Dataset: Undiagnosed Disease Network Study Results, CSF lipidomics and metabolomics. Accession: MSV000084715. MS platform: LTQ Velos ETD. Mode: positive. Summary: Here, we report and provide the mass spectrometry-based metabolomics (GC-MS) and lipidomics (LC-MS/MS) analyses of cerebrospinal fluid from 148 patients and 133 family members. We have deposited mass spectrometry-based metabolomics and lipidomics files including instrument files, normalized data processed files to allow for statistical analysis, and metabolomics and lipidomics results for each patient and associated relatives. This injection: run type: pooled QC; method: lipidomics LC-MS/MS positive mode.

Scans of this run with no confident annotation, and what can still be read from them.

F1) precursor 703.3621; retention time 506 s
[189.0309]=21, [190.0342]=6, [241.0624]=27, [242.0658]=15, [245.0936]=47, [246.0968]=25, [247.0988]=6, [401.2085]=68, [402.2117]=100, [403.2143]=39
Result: Tentative composition C35H59O10P2+. What was isolated is the M+2 isotope of that ion.

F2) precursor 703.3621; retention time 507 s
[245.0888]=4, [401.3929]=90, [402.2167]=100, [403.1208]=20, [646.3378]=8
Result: Tentative composition C35H59O10P2+. What was isolated is the M+2 isotope of that ion.

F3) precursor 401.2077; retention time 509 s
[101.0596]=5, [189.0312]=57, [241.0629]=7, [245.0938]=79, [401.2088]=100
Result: Candidate ion formulas, none certain: C20H34O6P+ 0.58; C25H30NaO3+ 0.09. Assuming C20H34O6P+: main product ions: 245.0938 C11H18O4P+, 241.0629 C11H14O4P+, 189.0312 C7H10O4P+, 101.0596 C5H9O2+.

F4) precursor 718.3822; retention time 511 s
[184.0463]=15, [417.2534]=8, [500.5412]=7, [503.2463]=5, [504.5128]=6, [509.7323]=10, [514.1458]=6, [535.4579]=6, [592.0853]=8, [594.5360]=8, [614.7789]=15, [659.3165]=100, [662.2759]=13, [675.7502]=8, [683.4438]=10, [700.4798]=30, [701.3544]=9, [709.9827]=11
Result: Tentative composition C36H56N5O8S+.

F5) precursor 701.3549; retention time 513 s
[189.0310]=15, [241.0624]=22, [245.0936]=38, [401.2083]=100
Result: Tentative composition C35H59O10P2+. Confidence 0.75.
Assigned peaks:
189.0310 = C7H10O4P+
241.0624 = C11H14O4P+
245.0936 = C11H18O4P+
401.2083 = C20H34O6P+

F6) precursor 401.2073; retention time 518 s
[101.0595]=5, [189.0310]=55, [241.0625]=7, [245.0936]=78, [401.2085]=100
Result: Fragments with one fitting formula: 101.0595 C5H9O2+. Candidate ion formulas, none certain: C20H34O6P+ 0.40.

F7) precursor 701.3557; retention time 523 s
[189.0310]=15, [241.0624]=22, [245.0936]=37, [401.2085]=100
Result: Tentative composition C35H59O10P2+. Confidence 0.75.
Assigned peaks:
189.0310 = C7H10O4P+
241.0624 = C11H14O4P+
245.0936 = C11H18O4P+
401.2085 = C20H34O6P+

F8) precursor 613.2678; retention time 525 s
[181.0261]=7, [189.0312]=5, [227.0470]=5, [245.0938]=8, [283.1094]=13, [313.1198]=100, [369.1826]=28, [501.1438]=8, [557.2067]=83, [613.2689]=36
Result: Precursor loses C4H8 to 557.2067. Candidate ion formulas, none certain: C30H47O9P2+ 0.29.
